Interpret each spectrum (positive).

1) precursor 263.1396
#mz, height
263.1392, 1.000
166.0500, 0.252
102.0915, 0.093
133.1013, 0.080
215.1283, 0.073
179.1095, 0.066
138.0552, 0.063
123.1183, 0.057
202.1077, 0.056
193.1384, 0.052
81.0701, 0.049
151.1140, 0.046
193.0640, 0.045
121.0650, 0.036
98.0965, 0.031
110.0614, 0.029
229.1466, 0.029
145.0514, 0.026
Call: Best ion formula, uncertain: C14H19N2O3+. A better scan would help confirm this. Estimated probability 0.76. Observed at 202 s.
Assigned peaks: 81.0701 = C6H9+; 98.0965 = C6H12N+; 102.0915 = C5H12NO+; 110.0614 = C6H8NO+; 121.0650 = C8H9O+; 133.1013 = C10H13+; 138.0552 = C7H8NO2+; 145.0514 = C9H7NO+•; 166.0500 = C8H8NO3+; 263.1392 = C14H19N2O3+ (precursor)
Candidates for C14H18N2O3 [M+H]+, with the chance of each: Methohexital, C=CCC1(C(C)C#CCC)C(=O)NC(=O)N(C)C1=O, p=0.35; none of these, p=0.65

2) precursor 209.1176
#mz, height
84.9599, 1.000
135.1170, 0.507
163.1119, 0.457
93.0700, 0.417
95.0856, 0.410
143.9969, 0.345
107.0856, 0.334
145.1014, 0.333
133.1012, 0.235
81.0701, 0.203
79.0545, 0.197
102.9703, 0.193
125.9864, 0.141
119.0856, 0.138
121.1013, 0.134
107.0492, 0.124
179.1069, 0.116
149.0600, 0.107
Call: Composition C12H17O3+; not identified further. Estimated probability 1.00. Observed at 202 s.
Assigned peaks: 79.0545 = C6H7+; 81.0701 = C6H9+; 93.0700 = C7H9+; 95.0856 = C7H11+; 107.0492 = C7H7O+; 107.0856 = C8H11+; 119.0856 = C9H11+; 121.1013 = C9H13+; 133.1012 = C10H13+; 135.1170 = C10H15+; 145.1014 = C11H13+; 149.0600 = C9H9O2+; 163.1119 = C11H15O+; 179.1069 = C11H15O2+

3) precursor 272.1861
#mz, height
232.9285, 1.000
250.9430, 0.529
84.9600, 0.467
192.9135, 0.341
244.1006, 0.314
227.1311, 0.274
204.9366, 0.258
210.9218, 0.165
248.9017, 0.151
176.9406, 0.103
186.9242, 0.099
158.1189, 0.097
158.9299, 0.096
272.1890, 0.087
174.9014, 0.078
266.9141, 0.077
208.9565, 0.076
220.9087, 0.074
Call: Best ion formula, uncertain: C14H26NO4+. Much of the strong signal is not assigned to this ion. Observed at 202 s.

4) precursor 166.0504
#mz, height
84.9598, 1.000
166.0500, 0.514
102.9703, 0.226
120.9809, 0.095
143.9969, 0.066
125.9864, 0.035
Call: Probably not a sample metabolite as such: calcium adduct ion, CaC2H12N3O3+. Estimated probability 0.59. Observed at 202 s.

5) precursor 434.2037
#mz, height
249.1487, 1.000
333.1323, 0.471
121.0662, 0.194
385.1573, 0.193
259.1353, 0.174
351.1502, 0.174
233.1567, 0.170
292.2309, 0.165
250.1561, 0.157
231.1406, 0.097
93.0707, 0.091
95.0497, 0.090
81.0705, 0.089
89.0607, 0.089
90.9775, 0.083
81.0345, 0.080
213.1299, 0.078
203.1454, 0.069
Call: C19H32NO10+; most likely C19H28O10 as [M+NH4]+. No structure assigned. A better scan would help confirm this. Estimated probability 0.70. Observed at 204 s.
Assigned peaks: 81.0345 = C5H5O+; 81.0705 = C6H9+; 89.0607 = C4H9O2+; 93.0707 = C7H9+; 95.0497 = C6H7O+; 249.1487 = C15H21O3+; 250.1561 = C15H22O3+•; 333.1323 = C18H21O6+

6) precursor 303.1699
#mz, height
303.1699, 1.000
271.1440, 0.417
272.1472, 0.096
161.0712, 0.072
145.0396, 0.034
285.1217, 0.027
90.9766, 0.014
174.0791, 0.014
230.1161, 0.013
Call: Precursor loses CH4O to 271.1440. Tentative formulas, best first: C17H23N2O3+ (score 0.66, explains 74%). Top candidate: [M+H]+ of C17H22N2O3. Under C17H23N2O3+: fragment formulas: 271.1440 C16H19N2O2+, 161.0712 C9H9N2O+, 145.0396 C8H5N2O+. Observed at 201 s.

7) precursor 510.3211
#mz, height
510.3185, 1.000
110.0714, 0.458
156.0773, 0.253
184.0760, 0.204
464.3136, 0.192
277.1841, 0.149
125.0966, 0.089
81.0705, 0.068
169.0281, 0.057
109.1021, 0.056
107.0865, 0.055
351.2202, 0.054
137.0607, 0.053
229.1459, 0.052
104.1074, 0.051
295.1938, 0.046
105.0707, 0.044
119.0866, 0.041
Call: Precursor loses CH2O2 to 464.3136. Low-mass fragments fit 119.0866 C9H11+, 109.1021 C8H13+, 107.0865 C8H11+, 105.0707 C8H9+, 104.1074 C5H14NO+, 81.0705 C6H9+. Observed at 204 s.

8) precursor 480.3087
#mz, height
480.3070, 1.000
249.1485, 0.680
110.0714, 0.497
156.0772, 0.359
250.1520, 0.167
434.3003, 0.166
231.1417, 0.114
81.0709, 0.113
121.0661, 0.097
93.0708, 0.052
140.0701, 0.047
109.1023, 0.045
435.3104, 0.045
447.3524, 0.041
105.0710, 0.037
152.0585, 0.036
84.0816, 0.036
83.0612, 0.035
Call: Best ion formula, uncertain: C25H42N3O6+. Estimated probability 0.58. Observed at 201 s.
Assigned peaks: 81.0709 = C6H9+; 83.0612 = C4H7N2+; 84.0816 = C5H10N+; 93.0708 = C7H9+; 105.0710 = C8H9+; 109.1023 = C8H13+; 110.0714 = C5H8N3+; 121.0661 = C8H9O+; 140.0701 = C7H10NO2+; 156.0772 = C6H10N3O2+; 249.1485 = C15H21O3+; 434.3003 = C24H40N3O4+; 480.3070 = C25H42N3O6+ (precursor)
Candidates for C25H41N3O6 [M+H]+, with the chance of each: CC(C)(CCCCCC(=O)CCCCCC(C)(C)C(=O)NC(Cc1cnc[nH]1)C(=O)O)C(=O)O (in silico), p=0.12; none of these, p=0.88

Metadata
Species: Zea mays
Mass spectrometer: Q-Exactive
Preparation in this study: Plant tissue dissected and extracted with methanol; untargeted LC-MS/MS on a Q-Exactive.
Treatment: untreated control
Material: corn plant tissue
Extract: methanol
Title: Corn-Bacillus Interaction V
Accession: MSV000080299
